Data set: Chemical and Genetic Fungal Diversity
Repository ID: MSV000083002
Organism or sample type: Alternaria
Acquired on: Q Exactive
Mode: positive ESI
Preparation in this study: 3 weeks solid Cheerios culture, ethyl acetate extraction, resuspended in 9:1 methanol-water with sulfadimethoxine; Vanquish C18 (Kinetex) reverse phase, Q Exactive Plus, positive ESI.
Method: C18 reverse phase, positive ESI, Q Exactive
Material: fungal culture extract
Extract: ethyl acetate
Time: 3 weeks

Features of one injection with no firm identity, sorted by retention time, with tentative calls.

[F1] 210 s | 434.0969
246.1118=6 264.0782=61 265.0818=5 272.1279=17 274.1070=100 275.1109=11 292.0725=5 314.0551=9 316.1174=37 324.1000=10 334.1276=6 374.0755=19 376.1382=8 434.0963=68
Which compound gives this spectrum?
Ion formula probably C19H20ClF3NO5+.
Fragment ions: 246.1118 C14H16NO3+ (C5H4ClF3O2 lost); 292.0725 C15H15ClNO3+ (C4H5F3O2 lost); 316.1174 C17H18NO5+ (C2H2ClF3 lost); 374.0755 C17H16ClF3NO3+ (C2H4O2 lost); 434.0963 C19H20ClF3NO5+ precursor

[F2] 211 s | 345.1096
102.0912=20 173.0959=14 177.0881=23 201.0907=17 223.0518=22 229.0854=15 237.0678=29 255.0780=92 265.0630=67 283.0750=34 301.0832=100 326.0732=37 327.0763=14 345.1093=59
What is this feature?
Reads as metal adduct ion.

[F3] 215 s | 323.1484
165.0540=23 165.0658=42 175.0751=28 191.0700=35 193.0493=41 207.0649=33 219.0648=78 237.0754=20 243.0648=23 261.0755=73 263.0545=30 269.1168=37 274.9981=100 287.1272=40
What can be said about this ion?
C17H23O6+; most likely C17H22O6 as [M+H]+. No structure assigned.
Fragment ions: 165.0540 C9H9O3+ (C8H14O3 lost); 175.0751 C11H11O2+ (C6H12O4 lost); 191.0700 C11H11O3+ (C6H12O3 lost); 193.0493 C10H9O4+ (C7H14O2 lost); 207.0649 C11H11O4+ (C6H12O2 lost); 219.0648 C12H11O4+ (C5H12O2 lost); 237.0754 C12H13O5+ (C5H10O lost); 243.0648 C14H11O4+ (C3H12O2 lost); 261.0755 C14H13O5+ (C3H10O lost); 269.1168 C17H17O3+ (3 H2O lost); 287.1272 C17H19O4+ (2 H2O lost)
Chance of each structure for C17H22O6 [M+H]+: 5'-hydroxy-asperentin-8-O-methylether, COc1cc(O)cc2c1C(=O)OC(CC1CCC(O)C(C)O1)C2: 0.14; 5-hydroxyl-6-O-methylasperentin, COc1cc(O)c2c(c1O)CC(CC1CCCC(C)O1)OC2=O: 0.09; other: 0.77

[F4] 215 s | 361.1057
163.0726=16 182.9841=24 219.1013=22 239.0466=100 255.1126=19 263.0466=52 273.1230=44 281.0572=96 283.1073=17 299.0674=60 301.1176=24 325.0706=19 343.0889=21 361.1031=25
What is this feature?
Unknown.

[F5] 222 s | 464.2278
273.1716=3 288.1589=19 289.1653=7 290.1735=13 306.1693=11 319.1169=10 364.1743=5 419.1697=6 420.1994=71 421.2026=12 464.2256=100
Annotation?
Ion formula probably C24H34NO8+. This scan alone may not settle the call.
Fragment ions: 288.1589 C17H22NO3+ (C7H12O5 lost); 289.1653 C14H25O6+ (C10H9NO2 lost); 290.1735 C17H24NO3+ (C7H10O5 lost); 306.1693 C17H24NO4+ (C7H10O4 lost); 319.1169 C17H19O6+ (C7H15NO2 lost); 364.1743 C19H26NO6+ (C5H8O2 lost); 419.1697 C22H27O8+ (C2H7N lost); 420.1994 C22H30NO7+ (C2H4O lost); 464.2256 C24H34NO8+ precursor

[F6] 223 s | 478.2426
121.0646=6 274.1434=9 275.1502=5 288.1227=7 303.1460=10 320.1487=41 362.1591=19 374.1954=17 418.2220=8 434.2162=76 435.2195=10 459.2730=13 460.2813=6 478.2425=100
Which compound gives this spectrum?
Mass differences fit C2H4O2 to 418.2220. Tentative formulas, best first: C25H36NO8+, score 0.57. Assuming C25H36NO8+: fragment formulas: 434.2162 C23H32NO7+, 418.2220 C23H32NO6+, 374.1954 C21H28NO5+, 362.1591 C19H24NO6+, 320.1487 C17H22NO5+, 288.1227 C16H18NO4+, 274.1434 C16H20NO3+, 121.0646 C8H9O+.

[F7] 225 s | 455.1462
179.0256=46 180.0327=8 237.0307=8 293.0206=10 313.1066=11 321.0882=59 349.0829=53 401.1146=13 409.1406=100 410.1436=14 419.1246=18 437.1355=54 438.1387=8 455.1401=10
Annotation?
Ion formula probably C23H28KO7+. This ion alone may not settle the call.
Fragment ions: 179.0256 C11H8K+; 237.0307 C13H10KO2+; 293.0206 C15H10KO4+ (C8H18O3 lost); 313.1066 C18H17O5+ (C5H11KO2 lost); 321.0882 C18H18KO3+ (C5H10O4 lost); 349.0829 C19H18KO4+ (C4H10O3 lost); 401.1146 C23H22KO4+ (3 H2O lost); 409.1406 C22H26KO5+ (CH2O2 lost); 419.1246 C23H24KO5+ (2 H2O lost); 437.1355 C23H26KO6+ (H2O lost)

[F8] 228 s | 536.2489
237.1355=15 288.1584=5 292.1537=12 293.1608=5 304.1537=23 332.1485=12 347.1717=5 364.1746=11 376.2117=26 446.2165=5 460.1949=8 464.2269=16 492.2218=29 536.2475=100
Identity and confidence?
Tentative formulas, best first: C27H38NO10+, score 0.85; C28H42NO5S2+, score 0.14. Assuming C27H38NO10+: fragment formulas: 492.2218 C25H34NO9+, 464.2269 C24H34NO8+, 460.1949 C24H30NO8+, 446.2165 C24H32NO7+, 376.2117 C21H30NO5+, 364.1746 C19H26NO6+, 332.1485 C18H22NO5+, 304.1537 C17H22NO4+, 292.1537 C16H22NO4+, 288.1584 C17H22NO3+.

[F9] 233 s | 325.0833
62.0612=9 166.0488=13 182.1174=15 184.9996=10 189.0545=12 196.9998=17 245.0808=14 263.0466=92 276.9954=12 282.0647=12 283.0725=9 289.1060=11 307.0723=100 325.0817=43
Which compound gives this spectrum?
Ion formula probably C16H18ClO5+.
Fragment ions: 184.9996 C8H6ClO3+ (C8H12O2 lost); 189.0545 C11H9O3+ (C5H9ClO2 lost); 196.9998 C9H6ClO3+ (C7H12O2 lost); 245.0808 C14H13O4+ (C2H5ClO lost); 263.0466 C14H12ClO3+ (C2H6O2 lost); 282.0647 C14H15ClO4+•; 283.0725 C14H16ClO4+ (C2H2O lost); 289.1060 C16H17O5+ (HCl lost); 307.0723 C16H16ClO4+ (H2O lost); 325.0817 C16H18ClO5+ precursor

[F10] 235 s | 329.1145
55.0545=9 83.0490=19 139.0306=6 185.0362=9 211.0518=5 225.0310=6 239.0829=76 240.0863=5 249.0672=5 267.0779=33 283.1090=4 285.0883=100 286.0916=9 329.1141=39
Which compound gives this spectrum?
Reads as metal adduct ion.

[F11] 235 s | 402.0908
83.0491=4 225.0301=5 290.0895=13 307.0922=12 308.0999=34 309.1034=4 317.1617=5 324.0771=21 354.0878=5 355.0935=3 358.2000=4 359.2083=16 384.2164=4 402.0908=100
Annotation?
Mass differences fit CH4S to 354.0878. By mass alone: 83.0491 C5H7O+.

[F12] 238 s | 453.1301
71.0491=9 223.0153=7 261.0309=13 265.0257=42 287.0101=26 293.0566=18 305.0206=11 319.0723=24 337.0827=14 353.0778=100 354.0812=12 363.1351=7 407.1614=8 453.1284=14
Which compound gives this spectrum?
By mass alone: 71.0491 C4H7O+.

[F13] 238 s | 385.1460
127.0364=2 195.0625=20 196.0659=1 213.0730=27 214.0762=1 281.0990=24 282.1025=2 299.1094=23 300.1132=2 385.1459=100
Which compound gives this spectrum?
Likely CC(O)CC(=O)OC(C)CC(=O)OC(C)CC(=O)OC(C)CC(=O)O (C16H26O9, [M+Na]+). Likely class: Carboxylic acids and derivatives.
Fragment ions: 127.0364 C4H8NaO3+; 195.0625 C8H12NaO4+ (C8H14O5 lost); 213.0730 C8H14NaO5+ (C8H12O4 lost); 281.0990 C12H18NaO6+ (C4H8O3 lost); 299.1094 C12H20NaO7+ (C4H6O2 lost); 385.1459 C16H26NaO9+ precursor
Chance of each structure for C16H26O9 [M+Na]+: CC(O)CC(=O)OC(C)CC(=O)OC(C)CC(=O)OC(C)CC(=O)O: 0.78; other: 0.22

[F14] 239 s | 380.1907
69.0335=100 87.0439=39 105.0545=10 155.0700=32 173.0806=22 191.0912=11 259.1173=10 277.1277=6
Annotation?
Likely CC(O)CC(=O)OC(C)CC(=O)OC(C)CC(=O)OC(C)CC(=O)O (C16H26O9, [M+NH4]+). Likely class: Carboxylic acids and derivatives.
Fragment ions: 69.0335 C4H5O+; 87.0439 C4H7O2+; 105.0545 C4H9O3+; 155.0700 C8H11O3+; 173.0806 C8H13O4+; 191.0912 C8H15O5+ (C8H15NO4 lost); 259.1173 C12H19O6+ (C4H11NO3 lost); 277.1277 C12H21O7+ (C4H9NO2 lost)
Chance of each structure for C16H26O9 [M+NH4]+: CC(O)CC(=O)OC(C)CC(=O)OC(C)CC(=O)OC(C)CC(=O)O: 0.78; other: 0.22

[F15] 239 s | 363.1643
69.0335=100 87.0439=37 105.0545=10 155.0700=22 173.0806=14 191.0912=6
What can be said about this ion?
Tentatively CC(O)CC(=O)OC(C)CC(=O)OC(C)CC(=O)OC(C)CC(=O)O or a related isomer (C16H26O9, [M+H]+). Likely class: Carboxylic acids and derivatives.
Fragment ions: 69.0335 C4H5O+; 87.0439 C4H7O2+; 105.0545 C4H9O3+; 155.0700 C8H11O3+; 173.0806 C8H13O4+ (C8H14O5 lost); 191.0912 C8H15O5+ (C8H12O4 lost)
Chance of each structure for C16H26O9 [M+H]+: CC(O)CC(=O)OC(C)CC(=O)OC(C)CC(=O)OC(C)CC(=O)O: 0.42; other: 0.58

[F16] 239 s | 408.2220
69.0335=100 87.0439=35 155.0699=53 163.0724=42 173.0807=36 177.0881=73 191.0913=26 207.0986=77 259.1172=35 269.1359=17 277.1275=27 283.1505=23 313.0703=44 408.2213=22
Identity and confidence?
By mass alone: 173.0807 C8H13O4+, 155.0699 C8H11O3+, 87.0439 C4H7O2+, 69.0335 C4H5O+.

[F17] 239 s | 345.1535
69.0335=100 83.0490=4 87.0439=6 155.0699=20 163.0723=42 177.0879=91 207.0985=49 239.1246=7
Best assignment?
Ion formula C16H25O8+; adduct and structure open. This ion alone may not settle the call. Some main peaks are unassigned, so the spectrum may be mixed.

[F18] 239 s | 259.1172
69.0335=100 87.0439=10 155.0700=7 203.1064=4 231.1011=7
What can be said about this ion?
Ion formula probably C12H19O6+.
Fragment ions: 69.0335 C4H5O+ (C8H14O5 lost); 87.0439 C4H7O2+ (C8H12O4 lost); 155.0700 C8H11O3+ (C4H8O3 lost)
Chance of each structure for C12H18O6 [M+H]+: CC=CC(=O)OCC(O)C(O)COC(=O)C=CC: 0.30; 3-[3-[(Z)-but-2-enoyl]oxybutanoyloxy]butanoic acid, CC=CC(=O)OC(C)CC(=O)OC(C)CC(=O)O: 0.08; 4,8,12-trimethyl-1,5,9-trioxacyclododecane-2,6,10-trione, CC1CC(=O)OC(C)CC(=O)OC(C)CC(=O)O1: 0.07; C=C(C)C(=O)OCC(O)C(O)COC(=O)C(=C)C: 0.06; other: 0.49

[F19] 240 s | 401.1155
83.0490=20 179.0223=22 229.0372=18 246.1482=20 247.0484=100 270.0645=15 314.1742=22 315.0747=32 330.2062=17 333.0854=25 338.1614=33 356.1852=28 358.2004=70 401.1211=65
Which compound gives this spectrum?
By mass alone: 83.0490 C5H7O+.

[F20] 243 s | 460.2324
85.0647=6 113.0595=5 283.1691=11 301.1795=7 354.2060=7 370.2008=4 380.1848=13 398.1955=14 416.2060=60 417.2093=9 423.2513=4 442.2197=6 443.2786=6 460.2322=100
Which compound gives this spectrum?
Tentative formulas, best first: C25H34NO7+, score 0.81. Top candidate: [M+H]+ of C25H33NO7. Assuming C25H34NO7+: assigned ions: 416.2060 C23H30NO6+, 398.1955 C23H28NO5+, 380.1848 C23H26NO4+, 370.2008 C22H28NO4+, 354.2060 C22H28NO3+, 301.1795 C19H25O3+, 283.1691 C19H23O2+, 113.0595 C6H9O2+, 85.0647 C5H9O+.

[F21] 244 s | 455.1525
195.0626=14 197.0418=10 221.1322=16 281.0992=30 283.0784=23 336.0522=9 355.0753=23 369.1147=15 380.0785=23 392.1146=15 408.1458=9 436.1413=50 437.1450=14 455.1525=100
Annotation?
Unassigned.

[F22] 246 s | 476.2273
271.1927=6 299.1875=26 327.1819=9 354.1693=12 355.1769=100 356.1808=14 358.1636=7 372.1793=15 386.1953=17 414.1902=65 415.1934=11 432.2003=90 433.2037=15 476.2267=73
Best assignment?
Tentative formulas, best first: C25H34NO8+, score 0.74. Assuming C25H34NO8+: main product ions: 432.2003 C23H30NO7+, 414.1902 C23H28NO6+, 386.1953 C22H28NO5+, 372.1793 C21H26NO5+, 358.1636 C20H24NO5+, 354.1693 C21H24NO4+.

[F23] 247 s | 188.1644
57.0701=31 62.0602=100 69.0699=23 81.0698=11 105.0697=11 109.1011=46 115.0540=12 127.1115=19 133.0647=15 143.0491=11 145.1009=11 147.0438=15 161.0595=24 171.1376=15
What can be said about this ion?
C10H22NO2+; most likely C10H21NO2 as [M+H]+. No structure assigned.
Fragment ions: 57.0701 C4H9+ (C6H13NO2 lost); 62.0602 C2H8NO+ (C8H14O lost); 69.0699 C5H9+ (C5H13NO2 lost); 81.0698 C6H9+ (C4H13NO2 lost); 109.1011 C8H13+ (C2H9NO2 lost); 127.1115 C8H15O+ (C2H7NO lost); 171.1376 C10H19O2+ (NH3 lost)
Chance of each structure for C10H21NO2 [M+H]+: NAE 8:0, CCCCCCCC(=O)NCCO: 0.49; other: 0.51

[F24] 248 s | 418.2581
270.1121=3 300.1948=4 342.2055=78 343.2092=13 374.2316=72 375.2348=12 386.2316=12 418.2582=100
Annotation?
Ion formula probably C24H36NO5+. This ion alone may not settle the call.
Fragment ions: 300.1948 C19H26NO2+ (C5H10O3 lost); 342.2055 C21H28NO3+ (C3H8O2 lost); 374.2316 C22H32NO4+ (C2H4O lost); 386.2316 C23H32NO4+ (CH4O lost); 418.2582 C24H36NO5+ precursor

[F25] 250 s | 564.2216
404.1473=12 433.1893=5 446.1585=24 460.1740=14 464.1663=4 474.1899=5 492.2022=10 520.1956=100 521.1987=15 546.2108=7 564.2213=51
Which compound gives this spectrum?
Tentative formulas, best first: C23H38N3O11S+, score 0.11.

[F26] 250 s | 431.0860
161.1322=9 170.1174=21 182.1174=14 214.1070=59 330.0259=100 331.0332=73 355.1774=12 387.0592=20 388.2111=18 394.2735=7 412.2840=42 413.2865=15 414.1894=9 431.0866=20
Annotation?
By mass alone: 170.1174 C9H16NO2+, 161.1322 C12H17+. Tentative formulas, best first: C15H19N4O9S+, score 0.30.

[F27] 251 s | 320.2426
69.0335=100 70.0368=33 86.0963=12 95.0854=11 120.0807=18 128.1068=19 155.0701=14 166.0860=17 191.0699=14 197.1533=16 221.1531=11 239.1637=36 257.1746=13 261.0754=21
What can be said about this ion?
C16H34NO5+; most likely C16H30O5 as [M+NH4]+. No structure assigned.
Fragment ions: 69.0335 C4H5O+; 95.0854 C7H11+; 155.0701 C8H11O3+ (C8H23NO2 lost); 166.0860 C9H12NO2+ (C7H22O3 lost); 221.1531 C14H21O2+ (C2H13NO3 lost); 239.1637 C14H23O3+ (C2H11NO2 lost); 257.1746 C14H25O4+ (C2H9NO lost)

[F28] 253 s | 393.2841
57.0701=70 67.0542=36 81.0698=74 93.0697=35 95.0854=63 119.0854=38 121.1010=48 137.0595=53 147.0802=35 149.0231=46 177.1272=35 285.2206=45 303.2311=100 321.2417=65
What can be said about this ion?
Tentative formulas, best first: C20H41O7+, score 0.76. Top candidate: [M+H]+ of C20H40O7. Assuming C20H41O7+: peaks explained: 321.2417 C20H33O3+, 303.2311 C20H31O2+, 177.1272 C12H17O+, 147.0802 C10H11O+, 137.0595 C8H9O2+, 121.1010 C9H13+, 119.0854 C9H11+, 95.0854 C7H11+, 93.0697 C7H9+, 81.0698 C6H9+, 67.0542 C5H7+, 57.0701 C4H9+.

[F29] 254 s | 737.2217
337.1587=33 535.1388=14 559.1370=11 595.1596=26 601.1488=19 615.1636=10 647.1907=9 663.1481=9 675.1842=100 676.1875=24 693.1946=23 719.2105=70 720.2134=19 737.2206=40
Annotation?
Mass differences fit H2O to 719.2105.
